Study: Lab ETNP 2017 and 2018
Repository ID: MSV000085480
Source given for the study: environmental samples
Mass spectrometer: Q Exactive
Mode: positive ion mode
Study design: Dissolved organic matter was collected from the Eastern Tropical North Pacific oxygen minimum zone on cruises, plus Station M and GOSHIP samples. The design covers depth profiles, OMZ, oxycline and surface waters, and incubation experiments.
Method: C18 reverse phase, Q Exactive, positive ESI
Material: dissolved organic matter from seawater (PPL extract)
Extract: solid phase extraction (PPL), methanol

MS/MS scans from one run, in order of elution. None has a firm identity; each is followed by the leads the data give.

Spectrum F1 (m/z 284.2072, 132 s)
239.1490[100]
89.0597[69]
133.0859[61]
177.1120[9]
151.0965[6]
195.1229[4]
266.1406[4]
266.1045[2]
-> [M+NH4]+ of C12H26O6; best candidate, uncertain: 3,6,9,12,15-Pentaoxaheptadecan-1-ol, CCOCCOCCOCCOCCOCCO. Likely class: Organooxygen compounds.
Peak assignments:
  89.0597: C4H9O2+
  133.0859: C6H13O3+
  151.0965: C6H15O4+
  239.1490: C10H23O6+ (C2H7N lost)
Possible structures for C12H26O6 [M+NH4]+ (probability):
  54% 3,6,9,12,15-Pentaoxaheptadecan-1-ol, CCOCCOCCOCCOCCOCCO
  46% other

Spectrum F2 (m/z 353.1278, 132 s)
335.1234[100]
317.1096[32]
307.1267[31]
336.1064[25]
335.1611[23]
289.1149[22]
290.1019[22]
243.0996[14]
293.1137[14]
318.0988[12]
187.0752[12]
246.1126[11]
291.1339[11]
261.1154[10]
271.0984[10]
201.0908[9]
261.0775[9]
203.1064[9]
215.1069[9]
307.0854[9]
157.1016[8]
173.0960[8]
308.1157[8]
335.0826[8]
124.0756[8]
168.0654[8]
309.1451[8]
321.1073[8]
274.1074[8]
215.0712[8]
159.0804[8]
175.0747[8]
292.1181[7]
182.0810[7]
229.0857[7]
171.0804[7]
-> Probably not a sample metabolite as such: calcium adduct ion, CaC11H27N3O5S+.

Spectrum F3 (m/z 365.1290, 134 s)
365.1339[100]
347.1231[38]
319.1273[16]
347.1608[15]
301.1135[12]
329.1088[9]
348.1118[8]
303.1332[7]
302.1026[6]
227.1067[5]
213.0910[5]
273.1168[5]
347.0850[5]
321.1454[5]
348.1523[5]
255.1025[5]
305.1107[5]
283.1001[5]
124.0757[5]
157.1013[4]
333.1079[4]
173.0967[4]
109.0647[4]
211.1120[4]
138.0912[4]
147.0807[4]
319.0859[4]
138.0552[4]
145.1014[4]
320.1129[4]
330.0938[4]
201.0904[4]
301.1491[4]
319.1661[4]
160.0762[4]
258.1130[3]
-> Reads as metal adduct ion.

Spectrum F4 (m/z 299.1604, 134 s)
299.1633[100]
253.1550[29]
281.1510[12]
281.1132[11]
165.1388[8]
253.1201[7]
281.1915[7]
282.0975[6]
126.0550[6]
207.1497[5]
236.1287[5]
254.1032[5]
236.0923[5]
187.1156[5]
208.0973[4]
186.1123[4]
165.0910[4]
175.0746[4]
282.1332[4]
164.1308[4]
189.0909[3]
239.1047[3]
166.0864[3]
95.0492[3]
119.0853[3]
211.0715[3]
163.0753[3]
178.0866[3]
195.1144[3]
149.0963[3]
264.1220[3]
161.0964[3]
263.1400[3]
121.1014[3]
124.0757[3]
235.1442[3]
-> Losses from the precursor: H2O to 281.1510, C2H7N to 254.1032, CH2O2 to 253.1550, C3H9NO2 to 208.0973. Small ions: 165.1388 C10H17N2+, 149.0963 C10H13O+, 126.0550 C6H8NO2+, 124.0757 C7H10NO+, 121.1014 C9H13+, 119.0853 C9H11+, 95.0492 C6H7O+.

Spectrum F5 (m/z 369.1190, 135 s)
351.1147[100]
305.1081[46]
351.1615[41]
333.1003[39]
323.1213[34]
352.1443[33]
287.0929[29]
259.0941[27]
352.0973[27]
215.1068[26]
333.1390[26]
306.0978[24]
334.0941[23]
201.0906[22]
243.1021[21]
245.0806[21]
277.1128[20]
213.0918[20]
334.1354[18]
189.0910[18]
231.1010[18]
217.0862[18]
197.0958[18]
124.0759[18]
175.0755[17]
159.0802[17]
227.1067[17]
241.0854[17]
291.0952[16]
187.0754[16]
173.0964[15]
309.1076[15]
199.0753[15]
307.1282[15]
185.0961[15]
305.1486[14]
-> Small ions: 124.0759 C7H10NO+.

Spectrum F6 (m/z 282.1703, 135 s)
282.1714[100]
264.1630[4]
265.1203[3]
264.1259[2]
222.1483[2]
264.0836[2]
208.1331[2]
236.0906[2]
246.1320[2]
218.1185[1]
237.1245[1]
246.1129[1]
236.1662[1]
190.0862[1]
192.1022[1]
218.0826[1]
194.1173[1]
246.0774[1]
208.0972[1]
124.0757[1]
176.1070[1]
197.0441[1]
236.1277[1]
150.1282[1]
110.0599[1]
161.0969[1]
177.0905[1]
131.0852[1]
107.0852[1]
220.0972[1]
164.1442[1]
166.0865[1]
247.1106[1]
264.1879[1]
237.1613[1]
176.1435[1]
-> Likely formula C15H23NO4 ([M+H]+, ion C15H24NO4+).

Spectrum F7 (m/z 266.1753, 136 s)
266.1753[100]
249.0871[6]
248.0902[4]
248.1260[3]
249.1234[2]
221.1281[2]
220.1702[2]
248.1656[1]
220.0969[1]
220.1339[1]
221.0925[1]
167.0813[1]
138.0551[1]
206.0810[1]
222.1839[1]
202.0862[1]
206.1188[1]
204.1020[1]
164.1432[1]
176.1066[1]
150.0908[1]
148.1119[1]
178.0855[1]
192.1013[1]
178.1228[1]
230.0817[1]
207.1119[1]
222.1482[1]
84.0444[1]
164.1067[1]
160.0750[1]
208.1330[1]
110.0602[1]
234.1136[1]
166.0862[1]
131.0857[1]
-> Ion formula C15H24NO3+; adduct and structure open.

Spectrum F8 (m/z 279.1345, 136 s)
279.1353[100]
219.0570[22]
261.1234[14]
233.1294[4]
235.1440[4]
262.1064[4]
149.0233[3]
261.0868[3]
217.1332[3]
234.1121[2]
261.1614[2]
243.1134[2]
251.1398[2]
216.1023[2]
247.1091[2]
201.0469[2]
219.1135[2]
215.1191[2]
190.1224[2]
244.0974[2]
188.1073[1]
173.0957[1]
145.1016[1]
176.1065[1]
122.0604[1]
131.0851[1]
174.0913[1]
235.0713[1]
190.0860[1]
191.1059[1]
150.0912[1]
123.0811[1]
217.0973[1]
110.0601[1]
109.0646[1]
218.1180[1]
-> Best ion formula, uncertain: C14H19N2O4+. This scan alone may not settle the call.
Peak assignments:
  110.0601: C6H8NO+
  122.0604: C7H8NO+
  123.0811: C8H11O+
  131.0851: C10H11+
  145.1016: C11H13+
  149.0233: C8H5O3+
  150.0912: C9H12NO+
  173.0957: C12H13O+
  174.0913: C11H12NO+
  176.1065: C11H14NO+
  188.1073: C12H14NO+ (C2H5NO3 lost)
  190.0860: C11H12NO2+ (C3H7NO2 lost)
  190.1224: C12H16NO+ (C2H3NO3 lost)
  191.1059: C12H15O2+ (C2H4N2O2 lost)
  216.1023: C13H14NO2+ (CH5NO2 lost)
  217.0973: C12H13N2O2+ (C2H6O2 lost)
  217.1332: C13H17N2O+ (CH2O3 lost)
  219.1135: C12H15N2O2+ (C2H4O2 lost)
  233.1294: C13H17N2O2+ (CH2O2 lost)
  234.1121: C13H16NO3+ (CH3NO lost)
  235.0713: C11H11N2O4+ (C3H8 lost)
  235.1440: C13H19N2O2+ (CO2 lost)
  243.1134: C14H15N2O2+ (2 H2O lost)
  244.0974: C14H14NO3+ (H2O + NH3 lost)
  251.1398: C13H19N2O3+ (CO lost)
  261.1234: C14H17N2O3+ (H2O lost)
  262.1064: C14H16NO4+ (NH3 lost)
  279.1353: C14H19N2O4+ (precursor)

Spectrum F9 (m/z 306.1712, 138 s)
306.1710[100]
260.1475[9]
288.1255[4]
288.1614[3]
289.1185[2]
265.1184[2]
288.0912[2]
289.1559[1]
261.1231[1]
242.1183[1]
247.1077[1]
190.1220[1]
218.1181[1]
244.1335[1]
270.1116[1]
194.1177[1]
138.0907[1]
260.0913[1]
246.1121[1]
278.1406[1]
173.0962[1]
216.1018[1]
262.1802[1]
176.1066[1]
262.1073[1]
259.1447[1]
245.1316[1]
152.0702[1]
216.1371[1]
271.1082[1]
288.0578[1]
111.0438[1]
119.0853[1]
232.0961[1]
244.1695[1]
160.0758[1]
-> Best ion formula, uncertain: C17H24NO4+. This scan alone may not settle the call.

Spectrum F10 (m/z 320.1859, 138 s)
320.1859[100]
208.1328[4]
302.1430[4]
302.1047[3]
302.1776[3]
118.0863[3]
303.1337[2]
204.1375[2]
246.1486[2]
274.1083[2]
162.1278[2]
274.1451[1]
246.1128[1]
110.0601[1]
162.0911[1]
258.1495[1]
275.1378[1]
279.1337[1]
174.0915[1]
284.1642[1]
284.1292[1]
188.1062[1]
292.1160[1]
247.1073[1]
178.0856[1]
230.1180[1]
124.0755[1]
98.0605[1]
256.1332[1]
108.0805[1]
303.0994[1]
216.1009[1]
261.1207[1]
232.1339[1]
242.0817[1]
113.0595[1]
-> Best ion formula, uncertain: C18H26NO4+.
Peak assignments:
  98.0605: C5H8NO+
  108.0805: C7H10N+
  110.0601: C6H8NO+
  113.0595: C6H9O2+
  118.0863: C5H12NO2+
  124.0755: C7H10NO+
  162.0911: C10H12NO+
  162.1278: C11H16N+
  174.0915: C11H12NO+
  178.0856: C10H12NO2+
  188.1062: C12H14NO+
  204.1375: C13H18NO+
  208.1328: C12H18NO2+
  230.1180: C14H16NO2+ (C4H10O2 lost)
  232.1339: C14H18NO2+ (C4H8O2 lost)
  246.1128: C14H16NO3+ (C4H10O lost)
  246.1486: C15H20NO2+ (C3H6O2 lost)
  256.1332: C16H18NO2+ (C2H8O2 lost)
  258.1495: C16H20NO2+ (C2H6O2 lost)
  284.1642: C18H22NO2+ (2 H2O lost)
  320.1859: C18H26NO4+ (precursor)

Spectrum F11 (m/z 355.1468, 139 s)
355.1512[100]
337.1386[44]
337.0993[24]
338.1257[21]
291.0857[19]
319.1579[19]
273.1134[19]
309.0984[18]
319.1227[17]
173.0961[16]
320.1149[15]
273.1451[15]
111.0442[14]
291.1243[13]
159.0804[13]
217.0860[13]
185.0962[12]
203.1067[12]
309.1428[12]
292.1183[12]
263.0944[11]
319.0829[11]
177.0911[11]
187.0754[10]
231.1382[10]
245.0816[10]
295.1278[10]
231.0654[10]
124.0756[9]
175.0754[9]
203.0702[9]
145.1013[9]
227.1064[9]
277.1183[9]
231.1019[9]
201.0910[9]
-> Small ions: 145.1013 C11H13+, 124.0756 C7H10NO+, 111.0442 C6H7O2+.

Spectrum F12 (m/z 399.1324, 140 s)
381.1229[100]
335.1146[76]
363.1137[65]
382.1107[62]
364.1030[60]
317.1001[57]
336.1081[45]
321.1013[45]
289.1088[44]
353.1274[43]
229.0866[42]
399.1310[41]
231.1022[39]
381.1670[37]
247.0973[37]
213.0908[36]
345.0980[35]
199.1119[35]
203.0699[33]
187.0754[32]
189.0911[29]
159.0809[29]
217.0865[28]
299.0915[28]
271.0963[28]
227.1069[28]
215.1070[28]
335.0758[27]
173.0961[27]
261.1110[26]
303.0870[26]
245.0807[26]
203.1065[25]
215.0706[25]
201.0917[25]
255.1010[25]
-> Losses from the precursor: H2O to 381.1229, CH2O2 to 353.1274.

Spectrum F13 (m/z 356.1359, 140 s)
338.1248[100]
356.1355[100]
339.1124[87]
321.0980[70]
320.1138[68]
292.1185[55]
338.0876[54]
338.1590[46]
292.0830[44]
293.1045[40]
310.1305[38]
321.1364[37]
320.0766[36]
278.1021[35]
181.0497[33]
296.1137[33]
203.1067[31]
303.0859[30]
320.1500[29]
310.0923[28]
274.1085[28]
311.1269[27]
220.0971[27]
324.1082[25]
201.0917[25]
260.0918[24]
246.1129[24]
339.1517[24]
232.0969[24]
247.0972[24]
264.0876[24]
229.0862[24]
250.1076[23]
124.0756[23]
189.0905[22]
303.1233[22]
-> Best ion formula, uncertain: C16H22NO8+.
Peak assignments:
  124.0756: C7H10NO+
  181.0497: C9H9O4+
  189.0905: C12H13O2+
  201.0917: C13H13O2+
  203.1067: C13H15O2+
  220.0971: C12H14NO3+
  229.0862: C14H13O3+
  232.0969: C13H14NO3+
  246.1129: C14H16NO3+
  247.0972: C14H15O4+
  250.1076: C13H16NO4+
  260.0918: C14H14NO4+ (C2H8O4 lost)
  264.0876: C13H14NO5+ (C3H8O3 lost)
  274.1085: C15H16NO4+ (CH6O4 lost)
  278.1021: C14H16NO5+ (C2H6O3 lost)
  292.1185: C15H18NO5+ (CH2O2 + H2O lost)
  296.1137: C14H18NO6+ (C2H4O2 lost)
  303.0859: C16H15O6+ (2 H2O + NH3 lost)
  310.0923: C14H16NO7+ (C2H6O lost)
  320.1138: C16H18NO6+ (2 H2O lost)
  321.0980: C16H17O7+ (H2O + NH3 lost)
  324.1082: C15H18NO7+ (CH4O lost)
  338.1248: C16H20NO7+ (H2O lost)
  356.1355: C16H22NO8+ (precursor)

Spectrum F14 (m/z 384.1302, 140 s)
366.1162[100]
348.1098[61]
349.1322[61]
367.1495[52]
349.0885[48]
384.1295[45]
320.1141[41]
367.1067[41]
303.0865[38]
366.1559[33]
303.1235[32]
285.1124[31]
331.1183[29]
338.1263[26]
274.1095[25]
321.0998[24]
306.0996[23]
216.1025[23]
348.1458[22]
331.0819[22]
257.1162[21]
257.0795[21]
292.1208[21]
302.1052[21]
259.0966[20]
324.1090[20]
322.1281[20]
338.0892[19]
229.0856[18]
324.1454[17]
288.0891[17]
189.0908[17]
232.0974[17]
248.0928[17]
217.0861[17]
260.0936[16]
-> Losses from the precursor: 2 H2O to 348.1098, C2H6O to 338.0892, C2H4O2 to 324.1090, CH2O2 + H2O to 320.1141.

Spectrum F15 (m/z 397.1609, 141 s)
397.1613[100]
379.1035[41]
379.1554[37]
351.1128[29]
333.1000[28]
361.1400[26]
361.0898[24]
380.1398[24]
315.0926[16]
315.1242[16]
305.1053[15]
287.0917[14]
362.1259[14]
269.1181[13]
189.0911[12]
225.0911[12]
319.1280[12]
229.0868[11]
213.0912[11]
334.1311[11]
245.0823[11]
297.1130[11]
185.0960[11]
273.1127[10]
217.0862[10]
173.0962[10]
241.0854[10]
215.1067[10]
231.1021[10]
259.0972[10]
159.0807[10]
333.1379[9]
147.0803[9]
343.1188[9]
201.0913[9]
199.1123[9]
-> Losses from the precursor: 2 H2O to 361.1400.

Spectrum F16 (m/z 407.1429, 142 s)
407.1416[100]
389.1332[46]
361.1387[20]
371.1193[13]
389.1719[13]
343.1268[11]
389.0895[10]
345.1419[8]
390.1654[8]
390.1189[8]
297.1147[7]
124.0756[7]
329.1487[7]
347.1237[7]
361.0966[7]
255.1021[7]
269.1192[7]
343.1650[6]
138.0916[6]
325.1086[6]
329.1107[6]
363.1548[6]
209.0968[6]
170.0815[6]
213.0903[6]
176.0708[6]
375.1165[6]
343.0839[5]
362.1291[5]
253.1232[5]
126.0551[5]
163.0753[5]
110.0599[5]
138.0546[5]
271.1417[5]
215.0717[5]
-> Losses from the precursor: H2O to 389.1332, CH4O to 375.1165, CH2O2 to 361.1387, CH2O2 + H2O to 343.1268. Tentative formulas, best first: C20H24FN2O4S+ (score 0.73, explains 72%); C19H23N2O8+ (score 0.26, explains 62%). Top candidate: [M+H]+ of C20H23FN2O4S. Under C20H24FN2O4S+: peaks explained: 389.1332 C20H22FN2O3S+, 375.1165 C19H20FN2O3S+, 363.1548 C19H24FN2O2S+, 361.1387 C19H22FN2O2S+, 347.1237 C18H20FN2O2S+, 345.1419 C19H22FN2OS+, 343.1268 C19H20FN2OS+, 329.1107 C18H18FN2OS+, 297.1147 C15H21O4S+, 269.1192 C14H18FO4+, 215.0717 C10H12FO4+, 163.0753 C10H11O2+, 138.0546 C7H8NO2+, 124.0756 C7H10NO+, 110.0599 C6H8NO+.
